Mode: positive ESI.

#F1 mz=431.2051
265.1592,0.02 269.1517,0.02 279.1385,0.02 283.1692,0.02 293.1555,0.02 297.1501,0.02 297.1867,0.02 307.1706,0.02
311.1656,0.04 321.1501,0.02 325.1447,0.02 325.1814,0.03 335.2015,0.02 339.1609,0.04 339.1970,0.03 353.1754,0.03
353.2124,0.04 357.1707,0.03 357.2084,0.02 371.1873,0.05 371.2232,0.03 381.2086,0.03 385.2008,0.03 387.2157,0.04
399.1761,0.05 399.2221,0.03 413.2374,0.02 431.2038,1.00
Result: The ion is C24H31O7+. This scan alone may not settle the call. RT = 8.9 min

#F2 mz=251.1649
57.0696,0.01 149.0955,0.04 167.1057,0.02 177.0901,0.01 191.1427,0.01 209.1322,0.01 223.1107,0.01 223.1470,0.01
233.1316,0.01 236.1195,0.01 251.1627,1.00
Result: Ion C15H23O3+, likely [M+H]+ of C15H22O3; structure open. Estimated probability 0.83. RT = 9.3 min.
Assigned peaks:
  57.0696 C4H9+
  149.0955 C10H13O+
  167.1057 C10H15O2+ (loss of C5H8O)
  177.0901 C11H13O2+ (loss of C4H10O)
  191.1427 C13H19O+ (loss of C2H4O2)
  251.1627 precursor

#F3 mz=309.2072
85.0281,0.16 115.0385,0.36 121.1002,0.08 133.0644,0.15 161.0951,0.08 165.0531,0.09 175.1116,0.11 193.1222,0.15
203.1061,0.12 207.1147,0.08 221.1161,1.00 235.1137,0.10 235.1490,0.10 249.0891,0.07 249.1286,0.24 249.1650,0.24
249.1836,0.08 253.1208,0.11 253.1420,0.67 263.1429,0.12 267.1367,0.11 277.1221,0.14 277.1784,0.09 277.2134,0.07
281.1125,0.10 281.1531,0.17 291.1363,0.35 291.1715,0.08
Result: Ion formula probably C18H29O4+. Estimated probability 0.65. RT = 9.5 min.
Assigned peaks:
  85.0281 C4H5O2+
  115.0385 C5H7O3+
  121.1002 C9H13+
  133.0644 C9H9O+
  161.0951 C11H13O+
  165.0531 C9H9O3+
  175.1116 C12H15O+
  193.1222 C12H17O2+
  221.1161 C13H17O3+ (loss of C5H12O)
  249.1836 C16H25O2+ (loss of C2H4O2)
  253.1420 C14H21O4+ (loss of C4H8)
  277.1784 C17H25O3+ (loss of CH4O)

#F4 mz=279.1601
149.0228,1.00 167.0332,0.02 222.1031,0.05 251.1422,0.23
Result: [M+H]+ of C16H22O4; a weak lead is Dibutyl phthalate, CCCCOC(=O)c1ccccc1C(=O)OCCCC or something close to it. Likely class: Benzene and substituted derivatives. Estimated probability 0.50. RT = 9.8 min.
Possible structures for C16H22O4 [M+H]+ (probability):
  Dibutyl phthalate, CCCCOC(=O)c1ccccc1C(=O)OCCCC 0.50
  Diisobutyl phthalate, CC(C)COC(=O)c1ccccc1C(=O)OCC(C)C 0.17
  none of these 0.33
Assigned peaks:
  149.0228 C8H5O3+

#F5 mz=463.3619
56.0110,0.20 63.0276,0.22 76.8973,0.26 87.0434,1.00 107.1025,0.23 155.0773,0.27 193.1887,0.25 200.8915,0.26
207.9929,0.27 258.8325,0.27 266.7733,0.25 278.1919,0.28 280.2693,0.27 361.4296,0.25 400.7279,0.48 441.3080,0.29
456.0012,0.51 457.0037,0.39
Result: Ion formula probably C25H51O7+. This scan alone may not settle the call. RT = 10.7 min

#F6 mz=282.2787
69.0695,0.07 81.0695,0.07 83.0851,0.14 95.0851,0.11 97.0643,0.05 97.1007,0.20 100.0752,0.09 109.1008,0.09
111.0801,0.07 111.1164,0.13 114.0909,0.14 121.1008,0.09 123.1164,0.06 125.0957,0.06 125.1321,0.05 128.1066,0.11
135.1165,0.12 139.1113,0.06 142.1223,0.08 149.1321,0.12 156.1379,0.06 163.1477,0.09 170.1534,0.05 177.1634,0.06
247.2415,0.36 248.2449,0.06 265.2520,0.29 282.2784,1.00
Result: A weak lead: FA 18:1 amide, C18H35NO, [M+H]+. Estimated probability 0.57. RT = 10.7 min.
Assigned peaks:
  69.0695 C5H9+
  81.0695 C6H9+
  83.0851 C6H11+
  95.0851 C7H11+
  97.0643 C6H9O+
  97.1007 C7H13+
  100.0752 C5H10NO+
  109.1008 C8H13+
  111.0801 C7H11O+
  111.1164 C8H15+
  114.0909 C6H12NO+
  121.1008 C9H13+
  123.1164 C9H15+
  125.0957 C8H13O+
  125.1321 C9H17+
  128.1066 C7H14NO+
  135.1165 C10H15+
  139.1113 C9H15O+
  142.1223 C8H16NO+
  149.1321 C11H17+
  156.1379 C9H18NO+
  170.1534 C10H20NO+
  247.2415 C18H31+ (loss of H2O + NH3)
  265.2520 C18H33O+ (loss of NH3)
  282.2784 precursor

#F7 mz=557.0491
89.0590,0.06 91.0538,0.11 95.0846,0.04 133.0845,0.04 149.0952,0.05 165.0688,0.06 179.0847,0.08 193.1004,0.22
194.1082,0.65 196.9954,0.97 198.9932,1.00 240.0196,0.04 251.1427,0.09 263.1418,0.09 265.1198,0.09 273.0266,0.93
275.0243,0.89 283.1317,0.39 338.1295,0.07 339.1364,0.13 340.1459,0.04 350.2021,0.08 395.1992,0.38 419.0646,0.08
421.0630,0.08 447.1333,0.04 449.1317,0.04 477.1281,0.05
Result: By mass alone: 149.0952 C10H13O+, 91.0538 C7H7+, 89.0590 C4H9O2+. RT = 11.0 min

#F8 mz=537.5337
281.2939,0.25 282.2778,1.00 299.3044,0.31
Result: [M+H]+ of C34H68N2O2; probably N-[2-(hexadecanoylamino)ethyl]hexadecanamide, CCCCCCCCCCCCCCCC(=O)NCCNC(=O)CCCCCCCCCCCCCCC or a near isomer. Likely class: Fatty Acyls. Estimated probability 0.73. RT = 11.0 min.
Possible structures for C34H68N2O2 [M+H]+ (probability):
  N-[2-(hexadecanoylamino)ethyl]hexadecanamide, CCCCCCCCCCCCCCCC(=O)NCCNC(=O)CCCCCCCCCCCCCCC 0.73
  2-hexyl-N-[2-(2-hexyldecanoylamino)ethyl]decanamide, CCCCCCCCC(CCCCCC)C(=O)NCCNC(=O)C(CCCCCC)CCCCCCCC 0.04
  none of these 0.23
Assigned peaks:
  281.2939 C18H37N2+
  282.2778 C18H36NO+
  299.3044 C18H39N2O+

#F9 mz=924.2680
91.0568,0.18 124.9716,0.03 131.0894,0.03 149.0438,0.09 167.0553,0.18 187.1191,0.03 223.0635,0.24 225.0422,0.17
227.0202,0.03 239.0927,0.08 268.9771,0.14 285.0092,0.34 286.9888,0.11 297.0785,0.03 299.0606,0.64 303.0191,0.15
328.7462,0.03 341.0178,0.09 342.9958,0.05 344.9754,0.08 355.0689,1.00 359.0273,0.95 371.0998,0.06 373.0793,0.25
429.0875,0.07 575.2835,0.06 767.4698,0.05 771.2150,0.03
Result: Likely siloxane background ion. Estimated probability 0.95. RT = 11.1 min

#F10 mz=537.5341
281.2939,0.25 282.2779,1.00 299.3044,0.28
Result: [M+H]+ of C34H68N2O2; probably N-[2-(hexadecanoylamino)ethyl]hexadecanamide, CCCCCCCCCCCCCCCC(=O)NCCNC(=O)CCCCCCCCCCCCCCC or a near isomer. Likely class: Fatty Acyls. Estimated probability 0.73. RT = 11.2 min.
Possible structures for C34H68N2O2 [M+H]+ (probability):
  N-[2-(hexadecanoylamino)ethyl]hexadecanamide, CCCCCCCCCCCCCCCC(=O)NCCNC(=O)CCCCCCCCCCCCCCC 0.73
  2-hexyl-N-[2-(2-hexyldecanoylamino)ethyl]decanamide, CCCCCCCCC(CCCCCC)C(=O)NCCNC(=O)C(CCCCCC)CCCCCCCC 0.04
  none of these 0.23
Assigned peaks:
  281.2939 C18H37N2+
  282.2779 C18H36NO+
  299.3044 C18H39N2O+

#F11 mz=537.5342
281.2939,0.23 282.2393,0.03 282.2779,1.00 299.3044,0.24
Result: [M+H]+ of C34H68N2O2; probably N-[2-(hexadecanoylamino)ethyl]hexadecanamide, CCCCCCCCCCCCCCCC(=O)NCCNC(=O)CCCCCCCCCCCCCCC or a near isomer. Likely class: Fatty Acyls. Estimated probability 0.73. RT = 11.2 min.
Possible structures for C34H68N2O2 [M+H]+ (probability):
  N-[2-(hexadecanoylamino)ethyl]hexadecanamide, CCCCCCCCCCCCCCCC(=O)NCCNC(=O)CCCCCCCCCCCCCCC 0.73
  2-hexyl-N-[2-(2-hexyldecanoylamino)ethyl]decanamide, CCCCCCCCC(CCCCCC)C(=O)NCCNC(=O)C(CCCCCC)CCCCCCCC 0.04
  none of these 0.23
Assigned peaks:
  281.2939 C18H37N2+
  282.2779 C18H36NO+
  299.3044 C18H39N2O+

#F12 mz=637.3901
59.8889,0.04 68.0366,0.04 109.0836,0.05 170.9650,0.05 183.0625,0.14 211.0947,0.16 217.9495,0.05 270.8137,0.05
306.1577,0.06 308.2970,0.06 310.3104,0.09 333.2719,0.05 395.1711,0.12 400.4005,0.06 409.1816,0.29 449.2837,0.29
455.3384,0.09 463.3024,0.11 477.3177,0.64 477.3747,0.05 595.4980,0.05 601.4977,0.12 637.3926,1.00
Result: Ion C33H58NaO10+, likely [M+Na]+ of C33H58O10; structure open. Estimated probability 0.75. RT = 11.3 min.
Assigned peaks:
  183.0625 C7H12NaO4+
  211.0947 C11H15O4+
  409.1816 C19H30NaO8+
  449.2837 C24H42NaO6+
  477.3747 C26H53O7+
  637.3926 precursor

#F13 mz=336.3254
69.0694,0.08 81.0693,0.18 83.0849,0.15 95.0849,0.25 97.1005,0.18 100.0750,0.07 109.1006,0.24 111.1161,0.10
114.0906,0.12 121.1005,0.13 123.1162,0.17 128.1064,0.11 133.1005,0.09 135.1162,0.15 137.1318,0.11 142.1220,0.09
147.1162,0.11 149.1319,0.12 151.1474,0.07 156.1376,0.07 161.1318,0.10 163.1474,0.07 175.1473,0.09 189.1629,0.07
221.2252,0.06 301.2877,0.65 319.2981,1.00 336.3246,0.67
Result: The ion is C22H42NO+. Estimated probability 0.99. RT = 11.3 min.
Assigned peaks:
  69.0694 C5H9+
  81.0693 C6H9+
  83.0849 C6H11+
  95.0849 C7H11+
  97.1005 C7H13+
  100.0750 C5H10NO+
  109.1006 C8H13+
  111.1161 C8H15+
  114.0906 C6H12NO+
  121.1005 C9H13+
  123.1162 C9H15+
  128.1064 C7H14NO+
  133.1005 C10H13+
  135.1162 C10H15+
  137.1318 C10H17+
  142.1220 C8H16NO+
  147.1162 C11H15+
  149.1319 C11H17+
  151.1474 C11H19+
  156.1376 C9H18NO+
  161.1318 C12H17+
  163.1474 C12H19+
  175.1473 C13H19+
  221.2252 C16H29+
  301.2877 C22H37+ (loss of H2O + NH3)
  319.2981 C22H39O+ (loss of NH3)
  336.3246 precursor

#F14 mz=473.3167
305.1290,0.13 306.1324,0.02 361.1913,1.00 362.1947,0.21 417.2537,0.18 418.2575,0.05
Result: Ion C29H46O3P+, likely [M+H]+ of C29H45O3P; structure open. Likely class: Benzene and substituted derivatives. Estimated probability 0.76. RT = 11.4 min.
Possible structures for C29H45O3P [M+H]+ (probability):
  bis(2,4-ditert-butylphenyl) methyl phosphite, COP(Oc1ccc(C(C)(C)C)cc1C(C)(C)C)Oc1ccc(C(C)(C)C)cc1C(C)(C)C 0.30
  CC(C)(C)c1ccc(OP(C)(=O)Oc2ccc(C(C)(C)C)cc2C(C)(C)C)c(C(C)(C)C)c1 0.16
  none of these 0.54
Assigned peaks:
  305.1290 C17H22O3P+
  361.1913 C21H30O3P+
  417.2537 C25H38O3P+ (loss of C4H8)

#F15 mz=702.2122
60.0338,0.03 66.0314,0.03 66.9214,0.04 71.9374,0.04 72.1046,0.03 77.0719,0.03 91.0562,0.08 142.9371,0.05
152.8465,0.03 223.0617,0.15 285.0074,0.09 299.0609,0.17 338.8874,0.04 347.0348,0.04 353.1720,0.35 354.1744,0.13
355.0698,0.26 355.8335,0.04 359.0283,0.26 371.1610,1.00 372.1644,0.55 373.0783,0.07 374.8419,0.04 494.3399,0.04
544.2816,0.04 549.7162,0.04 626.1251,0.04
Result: Likely siloxane background ion. Estimated probability 0.95. RT = 11.5 min

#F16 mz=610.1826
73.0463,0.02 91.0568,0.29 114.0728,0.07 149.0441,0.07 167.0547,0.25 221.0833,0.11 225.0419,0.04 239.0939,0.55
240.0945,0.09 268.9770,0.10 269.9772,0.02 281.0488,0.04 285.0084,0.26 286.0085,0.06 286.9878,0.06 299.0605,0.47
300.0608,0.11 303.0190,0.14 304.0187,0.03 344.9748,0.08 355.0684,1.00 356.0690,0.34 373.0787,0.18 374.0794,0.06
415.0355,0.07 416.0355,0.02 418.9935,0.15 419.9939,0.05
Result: Likely siloxane background ion. Estimated probability 0.95. RT = 11.6 min

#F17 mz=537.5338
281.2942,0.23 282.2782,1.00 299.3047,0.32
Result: [M+H]+ of C34H68N2O2; probably N-[2-(hexadecanoylamino)ethyl]hexadecanamide, CCCCCCCCCCCCCCCC(=O)NCCNC(=O)CCCCCCCCCCCCCCC or a near isomer. Likely class: Fatty Acyls. Estimated probability 0.73. RT = 11.6 min.
Possible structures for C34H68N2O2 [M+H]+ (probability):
  N-[2-(hexadecanoylamino)ethyl]hexadecanamide, CCCCCCCCCCCCCCCC(=O)NCCNC(=O)CCCCCCCCCCCCCCC 0.73
  2-hexyl-N-[2-(2-hexyldecanoylamino)ethyl]decanamide, CCCCCCCCC(CCCCCC)C(=O)NCCNC(=O)C(CCCCCC)CCCCCCCC 0.04
  none of these 0.23
Assigned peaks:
  281.2942 C18H37N2+
  282.2782 C18H36NO+
  299.3047 C18H39N2O+

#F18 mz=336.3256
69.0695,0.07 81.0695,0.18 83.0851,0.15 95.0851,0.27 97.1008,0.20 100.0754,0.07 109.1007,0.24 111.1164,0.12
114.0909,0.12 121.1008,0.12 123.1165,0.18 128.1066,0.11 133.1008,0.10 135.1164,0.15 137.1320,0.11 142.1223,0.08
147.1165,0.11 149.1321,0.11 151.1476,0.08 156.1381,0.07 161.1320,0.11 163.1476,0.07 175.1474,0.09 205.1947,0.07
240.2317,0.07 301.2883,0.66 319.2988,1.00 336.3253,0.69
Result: The ion is C22H42NO+. Estimated probability 0.99. RT = 11.7 min.
Assigned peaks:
  69.0695 C5H9+
  81.0695 C6H9+
  83.0851 C6H11+
  95.0851 C7H11+
  97.1008 C7H13+
  100.0754 C5H10NO+
  109.1007 C8H13+
  111.1164 C8H15+
  114.0909 C6H12NO+
  121.1008 C9H13+
  123.1165 C9H15+
  128.1066 C7H14NO+
  133.1008 C10H13+
  135.1164 C10H15+
  137.1320 C10H17+
  142.1223 C8H16NO+
  147.1165 C11H15+
  149.1321 C11H17+
  151.1476 C11H19+
  156.1381 C9H18NO+
  161.1320 C12H17+
  163.1476 C12H19+
  175.1474 C13H19+
  205.1947 C15H25+
  240.2317 C15H30NO+ (loss of C7H12)
  301.2883 C22H37+ (loss of H2O + NH3)
  319.2988 C22H39O+ (loss of NH3)
  336.3253 precursor

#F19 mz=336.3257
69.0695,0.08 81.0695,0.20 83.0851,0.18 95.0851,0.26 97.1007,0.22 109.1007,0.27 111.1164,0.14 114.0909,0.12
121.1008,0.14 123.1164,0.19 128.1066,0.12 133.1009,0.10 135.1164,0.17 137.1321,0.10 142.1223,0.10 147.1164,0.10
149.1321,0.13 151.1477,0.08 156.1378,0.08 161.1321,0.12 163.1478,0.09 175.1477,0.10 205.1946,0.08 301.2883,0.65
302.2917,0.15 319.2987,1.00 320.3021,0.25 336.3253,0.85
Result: A weak lead: FA 22:2 amide, C22H41NO, [M+H]+. Estimated probability 0.62. RT = 11.9 min.
Assigned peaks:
  69.0695 C5H9+
  81.0695 C6H9+
  83.0851 C6H11+
  95.0851 C7H11+
  97.1007 C7H13+
  109.1007 C8H13+
  111.1164 C8H15+
  114.0909 C6H12NO+
  121.1008 C9H13+
  123.1164 C9H15+
  128.1066 C7H14NO+
  133.1009 C10H13+
  135.1164 C10H15+
  137.1321 C10H17+
  142.1223 C8H16NO+
  147.1164 C11H15+
  149.1321 C11H17+
  151.1477 C11H19+
  156.1378 C9H18NO+
  161.1321 C12H17+
  163.1478 C12H19+
  175.1477 C13H19+
  205.1946 C15H25+
  301.2883 C22H37+ (loss of H2O + NH3)
  319.2987 C22H39O+ (loss of NH3)
  336.3253 precursor

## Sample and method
Source given for the study: environmental samples
Instrument: Q Exactive
Study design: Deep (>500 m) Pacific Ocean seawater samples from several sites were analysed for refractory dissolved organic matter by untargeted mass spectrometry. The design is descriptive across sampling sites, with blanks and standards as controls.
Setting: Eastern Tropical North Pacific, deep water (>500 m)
Material: deep seawater dissolved organic matter
Study: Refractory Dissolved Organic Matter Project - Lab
